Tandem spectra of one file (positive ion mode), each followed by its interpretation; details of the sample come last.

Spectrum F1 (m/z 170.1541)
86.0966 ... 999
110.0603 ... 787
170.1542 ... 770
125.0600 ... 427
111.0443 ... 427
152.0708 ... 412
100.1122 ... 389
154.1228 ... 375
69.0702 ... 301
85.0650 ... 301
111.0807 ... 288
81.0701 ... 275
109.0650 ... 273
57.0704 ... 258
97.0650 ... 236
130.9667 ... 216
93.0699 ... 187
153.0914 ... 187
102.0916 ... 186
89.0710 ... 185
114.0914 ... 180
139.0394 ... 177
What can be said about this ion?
Losses from the precursor: C4H8 to 114.0914, C3H9N to 111.0807, C5H8 to 102.0916. Peaks explained: 154.1228 C9H16NO+, 100.1122 C6H14N+, 86.0966 C5H12N+, 69.0702 C5H9+. Likely formula C10H19NO ([M+H]+, ion C10H20NO+). tR 1.1 min.

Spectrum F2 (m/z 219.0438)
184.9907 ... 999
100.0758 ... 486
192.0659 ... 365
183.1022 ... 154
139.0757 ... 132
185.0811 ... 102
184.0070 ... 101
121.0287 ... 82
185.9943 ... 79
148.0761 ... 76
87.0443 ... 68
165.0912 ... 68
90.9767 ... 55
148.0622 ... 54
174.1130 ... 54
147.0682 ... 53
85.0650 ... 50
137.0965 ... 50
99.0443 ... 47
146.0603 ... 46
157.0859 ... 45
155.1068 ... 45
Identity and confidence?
Losses from the precursor: H2O + NH3 to 184.0070. Low-mass fragments fit 139.0757 C8H11O2+, 100.0758 C5H10NO+, 87.0443 C4H7O2+. No confident formula. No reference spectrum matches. tR 1.1 min.

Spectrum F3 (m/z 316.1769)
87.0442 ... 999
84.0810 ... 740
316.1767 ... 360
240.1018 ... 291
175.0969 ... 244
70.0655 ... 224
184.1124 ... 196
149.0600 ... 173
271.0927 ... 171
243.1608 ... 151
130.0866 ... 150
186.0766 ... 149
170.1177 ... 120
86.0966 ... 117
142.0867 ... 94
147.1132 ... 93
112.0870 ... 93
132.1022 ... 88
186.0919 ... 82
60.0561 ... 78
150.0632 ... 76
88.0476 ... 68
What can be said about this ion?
Candidate ion formulas, none certain: C16H22N5O2+, score 0.84; C15H26NO6+, score 0.10. If right, neutral C16H21N5O2, [M+H]+. Under C16H22N5O2+: fragment formulas: 87.0442 C4H7O2+, 84.0810 C5H10N+. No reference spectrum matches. tR 1.3 min.

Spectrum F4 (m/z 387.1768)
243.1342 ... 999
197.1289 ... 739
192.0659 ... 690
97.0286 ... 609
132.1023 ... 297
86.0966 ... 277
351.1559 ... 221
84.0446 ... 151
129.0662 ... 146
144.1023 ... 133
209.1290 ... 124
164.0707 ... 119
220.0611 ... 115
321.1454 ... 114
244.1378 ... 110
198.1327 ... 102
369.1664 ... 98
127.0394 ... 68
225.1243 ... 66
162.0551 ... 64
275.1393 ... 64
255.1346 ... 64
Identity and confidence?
Losses from the precursor: 2 H2O to 351.1559. Fragment formulas: 243.1342 C11H19N2O4+, 197.1289 C10H17N2O2+, 192.0659 C10H10NO3+, 132.1023 C6H14NO2+, 97.0286 C5H5O2+, 86.0966 C5H12N+. Tentative composition C17H27N2O8+. tR 1.3 min.

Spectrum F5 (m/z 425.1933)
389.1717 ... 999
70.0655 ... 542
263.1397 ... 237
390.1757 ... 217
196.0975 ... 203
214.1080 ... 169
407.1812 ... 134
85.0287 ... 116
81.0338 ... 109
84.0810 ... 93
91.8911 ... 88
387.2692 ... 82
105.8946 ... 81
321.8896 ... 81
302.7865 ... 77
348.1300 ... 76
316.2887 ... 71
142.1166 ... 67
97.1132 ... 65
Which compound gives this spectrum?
Losses from the precursor: 2 H2O to 389.1717, C6H10O5 to 263.1397. Low-mass fragments fit 85.0287 C4H5O2+, 81.0338 C5H5O+, 70.0655 C4H8N+. Candidate ion formulas, none certain: C20H29N2O8+, score 0.14. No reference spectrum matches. tR 1.4 min.

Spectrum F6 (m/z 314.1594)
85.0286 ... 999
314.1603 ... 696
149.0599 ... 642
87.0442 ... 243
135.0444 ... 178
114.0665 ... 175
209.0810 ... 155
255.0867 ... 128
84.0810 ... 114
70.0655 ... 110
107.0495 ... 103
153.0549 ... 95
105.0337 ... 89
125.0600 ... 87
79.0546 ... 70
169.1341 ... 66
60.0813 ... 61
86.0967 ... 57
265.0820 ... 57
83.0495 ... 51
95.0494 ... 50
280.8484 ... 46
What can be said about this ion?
Losses from the precursor: C3H9N to 255.0867. Fragments: 149.0599 C9H9O2+, 85.0286 C4H5O2+. A weak lead: CAR 8:3;O2, C15H23NO6, [M+H]+. tR 1.5 min.

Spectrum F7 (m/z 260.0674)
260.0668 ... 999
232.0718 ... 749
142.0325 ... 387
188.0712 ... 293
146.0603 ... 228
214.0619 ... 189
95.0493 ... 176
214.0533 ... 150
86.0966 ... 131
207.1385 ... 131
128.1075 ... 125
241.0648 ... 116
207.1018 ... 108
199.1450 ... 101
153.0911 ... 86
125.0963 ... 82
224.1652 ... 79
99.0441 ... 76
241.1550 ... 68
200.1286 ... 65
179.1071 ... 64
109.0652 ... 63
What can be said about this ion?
Losses from the precursor: CO to 232.0718, CH2O2 to 214.0619. Tentative composition C12H10N3O4+. A better scan would help confirm this. tR 1.6 min.

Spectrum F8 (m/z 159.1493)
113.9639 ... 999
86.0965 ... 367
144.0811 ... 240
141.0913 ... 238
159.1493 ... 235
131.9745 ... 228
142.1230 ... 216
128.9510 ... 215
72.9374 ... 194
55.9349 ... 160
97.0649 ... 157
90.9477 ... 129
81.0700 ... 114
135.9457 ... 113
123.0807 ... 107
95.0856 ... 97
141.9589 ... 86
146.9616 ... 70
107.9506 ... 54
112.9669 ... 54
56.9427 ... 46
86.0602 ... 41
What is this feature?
Losses from the precursor: NH3 to 142.1230. Peaks explained: 142.1230 C8H16NO+, 86.0965 C5H12N+, 81.0700 C6H9+. [M+H]+ of C8H18N2O, probably C3:0 Cadaverine, CCC(=O)NCCCCCN. Much of the strong signal is not assigned to this ion. tR 1.6 min.

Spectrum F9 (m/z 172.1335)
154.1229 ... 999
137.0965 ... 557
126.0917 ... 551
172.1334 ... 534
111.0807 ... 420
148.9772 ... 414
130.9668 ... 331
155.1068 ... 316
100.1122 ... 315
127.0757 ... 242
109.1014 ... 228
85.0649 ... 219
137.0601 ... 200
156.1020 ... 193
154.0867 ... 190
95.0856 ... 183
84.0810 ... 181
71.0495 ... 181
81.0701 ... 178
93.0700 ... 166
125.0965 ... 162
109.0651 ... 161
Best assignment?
Losses from the precursor: NH3 to 155.1068, H2O to 154.1229, H2O + NH3 to 137.0965, C2H6O to 126.0917. Composition C9H18NO2+; not identified further. A better scan would help confirm this. tR 1.8 min.
Ranked candidates for C9H17NO2 [M+H]+: gabapentin, NCC1(CC(=O)O)CCCCC1 0.44; something else 0.56

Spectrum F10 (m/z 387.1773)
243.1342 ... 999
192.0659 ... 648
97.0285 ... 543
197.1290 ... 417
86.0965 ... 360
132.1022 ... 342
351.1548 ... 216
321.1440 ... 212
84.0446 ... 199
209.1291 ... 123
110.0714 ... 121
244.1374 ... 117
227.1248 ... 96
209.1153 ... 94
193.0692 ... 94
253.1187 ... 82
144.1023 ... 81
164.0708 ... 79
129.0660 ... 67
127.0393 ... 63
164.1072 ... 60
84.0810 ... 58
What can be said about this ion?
Main product ions: 243.1342 C11H19N2O4+, 192.0659 C10H10NO3+, 97.0285 C5H5O2+. Tentative composition C17H27N2O8+. tR 1.9 min.

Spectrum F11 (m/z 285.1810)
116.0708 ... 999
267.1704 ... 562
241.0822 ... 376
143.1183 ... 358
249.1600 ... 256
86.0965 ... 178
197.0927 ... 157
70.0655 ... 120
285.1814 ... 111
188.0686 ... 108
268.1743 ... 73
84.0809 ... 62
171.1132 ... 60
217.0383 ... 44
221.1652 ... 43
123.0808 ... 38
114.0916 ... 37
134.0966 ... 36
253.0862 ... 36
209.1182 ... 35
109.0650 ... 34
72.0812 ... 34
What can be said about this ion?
Losses from the precursor: H2O to 267.1704, 2 H2O to 249.1600. Assigned ions: 267.1704 C14H23N2O3+, 249.1600 C14H21N2O2+, 143.1183 C7H15N2O+, 116.0708 C5H10NO2+. Tentative composition C14H25N2O4+. tR 2.1 min.

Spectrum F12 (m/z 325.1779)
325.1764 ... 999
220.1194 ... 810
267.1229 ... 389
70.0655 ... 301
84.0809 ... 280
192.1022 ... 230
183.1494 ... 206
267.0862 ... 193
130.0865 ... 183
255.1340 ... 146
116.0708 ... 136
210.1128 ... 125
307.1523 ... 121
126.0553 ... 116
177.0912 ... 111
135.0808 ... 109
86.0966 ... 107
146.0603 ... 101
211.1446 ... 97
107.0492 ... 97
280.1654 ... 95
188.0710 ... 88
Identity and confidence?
Low-mass fragments fit 130.0865 C6H12NO2+, 84.0809 C5H10N+, 70.0655 C4H8N+. No confident formula. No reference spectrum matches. tR 2.2 min.

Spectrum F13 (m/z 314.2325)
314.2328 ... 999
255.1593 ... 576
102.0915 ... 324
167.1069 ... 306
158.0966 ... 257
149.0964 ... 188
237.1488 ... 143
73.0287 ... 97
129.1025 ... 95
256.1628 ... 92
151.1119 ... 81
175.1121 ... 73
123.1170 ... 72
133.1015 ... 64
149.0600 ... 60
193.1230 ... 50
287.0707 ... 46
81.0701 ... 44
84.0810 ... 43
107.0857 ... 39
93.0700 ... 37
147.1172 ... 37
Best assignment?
Losses from the precursor: C3H9N to 255.1593. Assigned ions: 255.1593 C14H23O4+, 102.0915 C5H12NO+. Tentative composition C17H32NO4+. tR 2.2 min.

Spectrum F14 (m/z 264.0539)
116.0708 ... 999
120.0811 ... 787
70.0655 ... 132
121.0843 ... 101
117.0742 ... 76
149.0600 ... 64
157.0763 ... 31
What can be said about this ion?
Low-mass fragments fit 120.0811 C8H10N+, 116.0708 C5H10NO2+, 70.0655 C4H8N+. No confident formula. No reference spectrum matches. tR 2.2 min.

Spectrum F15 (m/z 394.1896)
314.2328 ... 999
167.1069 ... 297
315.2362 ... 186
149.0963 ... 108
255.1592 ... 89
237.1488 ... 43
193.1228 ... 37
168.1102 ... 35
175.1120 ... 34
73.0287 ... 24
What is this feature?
Losses from the precursor: SO3 to 314.2328. Low-mass fragments fit 149.0963 C10H13O+. Candidate ion formulas, none certain: C17H32NO7S+, score 0.35. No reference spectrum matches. tR 2.2 min.

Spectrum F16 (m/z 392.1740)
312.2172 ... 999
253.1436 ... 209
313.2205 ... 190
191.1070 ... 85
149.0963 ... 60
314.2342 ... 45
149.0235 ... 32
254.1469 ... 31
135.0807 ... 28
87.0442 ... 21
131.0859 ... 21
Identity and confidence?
Losses from the precursor: SO3 to 312.2172. Candidate ion formulas, none certain: C17H30NO7S+, score 0.57. Under C17H30NO7S+: fragments: 312.2172 C17H30NO4+, 253.1436 C14H21O4+, 191.1070 C12H15O2+. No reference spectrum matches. tR 2.3 min.

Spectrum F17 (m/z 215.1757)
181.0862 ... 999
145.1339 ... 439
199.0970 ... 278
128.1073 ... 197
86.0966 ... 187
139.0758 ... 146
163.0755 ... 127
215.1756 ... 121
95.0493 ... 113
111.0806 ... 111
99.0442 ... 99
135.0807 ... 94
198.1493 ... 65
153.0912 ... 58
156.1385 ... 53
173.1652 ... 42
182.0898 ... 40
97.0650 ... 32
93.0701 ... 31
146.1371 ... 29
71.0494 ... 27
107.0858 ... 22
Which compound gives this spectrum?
Fragments: 145.1339 C7H17N2O+, 128.1073 C7H14NO+. Likely formula C11H22N2O2 ([M+H]+, ion C11H23N2O2+). Much of the strong signal is not assigned to this ion. tR 2.3 min.

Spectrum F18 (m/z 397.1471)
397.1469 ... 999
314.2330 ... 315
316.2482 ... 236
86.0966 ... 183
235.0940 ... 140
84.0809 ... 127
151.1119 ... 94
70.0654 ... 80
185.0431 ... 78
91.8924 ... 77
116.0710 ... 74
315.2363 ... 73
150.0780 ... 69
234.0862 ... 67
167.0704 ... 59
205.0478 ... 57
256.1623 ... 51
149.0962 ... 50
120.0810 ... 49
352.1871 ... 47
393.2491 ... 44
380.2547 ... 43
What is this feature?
Losses from the precursor: C6H10O5 to 235.0940. Low-mass fragments fit 151.1119 C10H15O+, 86.0966 C5H12N+, 84.0809 C5H10N+. No confident formula. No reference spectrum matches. tR 2.3 min.

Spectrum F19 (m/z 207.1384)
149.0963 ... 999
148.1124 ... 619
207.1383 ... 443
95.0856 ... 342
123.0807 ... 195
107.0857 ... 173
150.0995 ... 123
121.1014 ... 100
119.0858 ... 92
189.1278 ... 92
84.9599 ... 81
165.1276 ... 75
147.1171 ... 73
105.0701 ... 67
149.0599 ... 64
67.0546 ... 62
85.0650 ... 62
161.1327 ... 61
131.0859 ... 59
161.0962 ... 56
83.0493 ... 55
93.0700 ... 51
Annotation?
Main product ions: 149.0963 C10H13O+, 123.0807 C8H11O+, 121.1014 C9H13+, 119.0858 C9H11+, 107.0857 C8H11+, 95.0856 C7H11+. Likely formula C13H18O2 ([M+H]+, ion C13H19O2+). tR 2.4 min.

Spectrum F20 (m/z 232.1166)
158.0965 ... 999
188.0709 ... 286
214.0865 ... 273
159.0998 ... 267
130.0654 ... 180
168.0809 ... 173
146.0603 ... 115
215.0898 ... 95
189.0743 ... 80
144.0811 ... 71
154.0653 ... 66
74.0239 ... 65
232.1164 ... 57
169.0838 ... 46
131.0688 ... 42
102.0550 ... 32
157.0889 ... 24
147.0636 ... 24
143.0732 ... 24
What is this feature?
[M+H]+ of C13H14N2O2; best candidate, uncertain: Tetrahydroharman-3-carboxylic acid, CC1NC(C(=O)O)Cc2c1[nH]c1ccccc21. Likely class: Harmala alkaloids. What was isolated is the M+1 isotope of that ion. tR 2.4 min.

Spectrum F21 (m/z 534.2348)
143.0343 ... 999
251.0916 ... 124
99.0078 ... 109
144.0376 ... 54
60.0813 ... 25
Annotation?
Low-mass fragments fit 143.0343 C6H7O4+, 99.0078 C4H3O3+. No confident formula. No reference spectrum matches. tR 2.4 min.

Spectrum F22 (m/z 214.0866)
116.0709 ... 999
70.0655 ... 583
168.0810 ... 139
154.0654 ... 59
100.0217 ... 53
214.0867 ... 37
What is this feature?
Losses from the precursor: CH2O2 to 168.0810. Tentative composition C13H12NO2+. A better scan would help confirm this. tR 2.4 min.

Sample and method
Source: Homo sapiens
Instrument: Q Exactive
Study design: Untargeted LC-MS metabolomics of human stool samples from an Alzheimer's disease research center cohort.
Material: stool
Study: U19 Stanford ADRC Samples
MassIVE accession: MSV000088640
